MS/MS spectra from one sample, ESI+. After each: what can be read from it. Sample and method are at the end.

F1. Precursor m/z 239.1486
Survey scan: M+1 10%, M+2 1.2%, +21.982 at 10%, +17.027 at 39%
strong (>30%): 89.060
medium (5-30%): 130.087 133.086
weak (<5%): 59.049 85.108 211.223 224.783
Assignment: [M+H]+ of C10H22O6, probably pentaethylene glycol, OCCOCCOCCOCCOCCO. Class: Organooxygen compounds. tR 86 s. Energy setting: 50.
Candidates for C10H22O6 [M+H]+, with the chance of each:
- 89% pentaethylene glycol, OCCOCCOCCOCCOCCO
- 11% not listed
Peaks:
- 89.060 C4H9O2+
- 133.086 C6H13O3+

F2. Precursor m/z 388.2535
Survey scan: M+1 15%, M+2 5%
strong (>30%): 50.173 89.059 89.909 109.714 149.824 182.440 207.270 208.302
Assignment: [M+NH4]+ of C16H34O9, probably Octaethylene glycol, OCCOCCOCCOCCOCCOCCOCCOCCO. Some main peaks are unassigned, so the spectrum may be mixed. tR 86 s. Energy setting: 50.

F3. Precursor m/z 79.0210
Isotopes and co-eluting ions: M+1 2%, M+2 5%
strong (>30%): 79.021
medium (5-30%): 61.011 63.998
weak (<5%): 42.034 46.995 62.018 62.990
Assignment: [M+H]+ of C2H6OS, probably Dimethyl sulfoxide, C[S+](C)[O-]. tR 86 s. Energy setting: 50.
Candidates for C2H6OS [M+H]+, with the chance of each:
- 77% Dimethyl sulfoxide, C[S+](C)[O-]
- 23% not listed
Peaks:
- 61.011 C2H5S+
- 62.990 CH3OS+
- 79.021 C2H7OS+ precursor

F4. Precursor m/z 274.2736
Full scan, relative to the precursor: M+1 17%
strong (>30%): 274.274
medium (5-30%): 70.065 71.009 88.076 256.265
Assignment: Ion C16H36NO2+, likely [M+H]+ of C16H35NO2; structure open. tR 87 s. Energy setting: 50.
Candidates, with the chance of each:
- 37% Lauryldiethanolamine, CCCCCCCCCCCCN(CCO)CCO as [M+H]+
- 7% Palmitic acid, CCCCCCCCCCCCCCCC(=O)O as [M+NH4]+
- 56% not listed
Peaks:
- 70.065 C4H8N+
- 88.076 C4H10NO+
- 274.274 C16H36NO2+ precursor

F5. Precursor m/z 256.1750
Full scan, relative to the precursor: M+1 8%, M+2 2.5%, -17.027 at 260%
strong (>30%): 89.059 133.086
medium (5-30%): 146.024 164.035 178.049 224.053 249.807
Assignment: [M+NH4]+ of C10H22O6, probably pentaethylene glycol, OCCOCCOCCOCCOCCO. Class: Organooxygen compounds. This ion alone may not settle the call. tR 85 s. Energy setting: 50.
Peaks:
- 89.059 C4H9O2+
- 133.086 C6H13O3+

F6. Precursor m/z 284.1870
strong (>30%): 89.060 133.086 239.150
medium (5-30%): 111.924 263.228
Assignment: Fragments with one fitting formula: 133.086 C6H13O3+, 89.060 C4H9O2+. Possible markers: 133.086 (polyethylene glycol unit), 89.060 (polyethylene glycol unit). The spectrum may be mixed. tR 86 s. Energy setting: 50.

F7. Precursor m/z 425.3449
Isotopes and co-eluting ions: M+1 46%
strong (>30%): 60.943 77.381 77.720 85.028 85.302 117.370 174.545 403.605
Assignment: Ion formula C25H46NO4+; adduct and structure open. What was isolated is the M+1 isotope of that ion. tR 86 s. Energy setting: 50.

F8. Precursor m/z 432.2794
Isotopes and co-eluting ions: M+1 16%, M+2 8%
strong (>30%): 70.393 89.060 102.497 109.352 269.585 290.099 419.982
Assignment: Ion formula C18H42NO10+; adduct and structure open. This scan alone may not settle the call. Some main peaks are unassigned, so the spectrum may be mixed. tR 85 s. Energy setting: 50.

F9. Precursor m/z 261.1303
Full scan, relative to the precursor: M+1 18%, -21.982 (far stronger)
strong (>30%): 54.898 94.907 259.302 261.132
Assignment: Ion formula C10H22NaO6+; adduct and structure open. This ion alone may not settle the call. Some main peaks are unassigned, so the spectrum may be mixed. tR 87 s. Energy setting: 50.

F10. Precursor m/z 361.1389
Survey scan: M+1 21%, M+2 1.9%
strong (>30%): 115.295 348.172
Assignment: Ion formula C18H21N2O6+; adduct and structure open. This scan alone may not settle the call. Some main peaks are unassigned, so the spectrum may be mixed. tR 86 s. Energy setting: 50.

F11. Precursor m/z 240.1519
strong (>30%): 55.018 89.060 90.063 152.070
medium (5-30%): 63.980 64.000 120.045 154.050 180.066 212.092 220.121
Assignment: Ion formula C10H23O6+; adduct and structure open. What was isolated is the M+1 isotope of that ion. The spectrum may be mixed. tR 85 s. Energy setting: 50.

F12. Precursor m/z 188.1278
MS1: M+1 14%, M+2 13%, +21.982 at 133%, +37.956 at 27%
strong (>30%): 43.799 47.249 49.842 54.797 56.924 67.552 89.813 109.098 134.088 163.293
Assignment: Tentative composition C9H18NO3+. Some main peaks are unassigned, so the spectrum may be mixed. tR 86 s. Energy setting: 50.

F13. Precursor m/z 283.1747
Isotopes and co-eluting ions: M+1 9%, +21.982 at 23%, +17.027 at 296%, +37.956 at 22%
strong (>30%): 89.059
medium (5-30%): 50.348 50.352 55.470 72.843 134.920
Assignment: Ion C12H27O7+, likely [M+H]+ of C12H26O7; structure open. This scan alone may not settle the call. tR 86 s. Energy setting: 50.
Candidates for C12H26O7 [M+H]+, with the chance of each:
- 43% Hexaethylene glycol, OCCOCCOCCOCCOCCOCCO
- 57% not listed
Peaks:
- 89.059 C4H9O2+

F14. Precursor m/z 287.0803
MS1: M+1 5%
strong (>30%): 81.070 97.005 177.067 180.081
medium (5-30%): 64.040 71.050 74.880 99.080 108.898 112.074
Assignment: Tentative composition C9H21O6P2+. tR 85 s. Energy setting: 50.
Candidates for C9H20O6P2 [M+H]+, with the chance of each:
- 37% CCC1(COP(C)(=O)OC)COP(C)(=O)OC1
- 63% not listed
Peaks:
- 71.050 C4H7O+
- 81.070 C6H9+
- 97.005 CH6O3P+
- 99.080 C6H11O+
- 177.067 C7H14O3P+

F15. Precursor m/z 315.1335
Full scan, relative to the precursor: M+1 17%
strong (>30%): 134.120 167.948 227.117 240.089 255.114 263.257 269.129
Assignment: Ion formula C17H19N2O4+; adduct and structure open. This scan alone may not settle the call. tR 86 s. Energy setting: 50.

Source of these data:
Instrument: Thermo Orbitrap Exploris 240
Run type: pooled QC
Sample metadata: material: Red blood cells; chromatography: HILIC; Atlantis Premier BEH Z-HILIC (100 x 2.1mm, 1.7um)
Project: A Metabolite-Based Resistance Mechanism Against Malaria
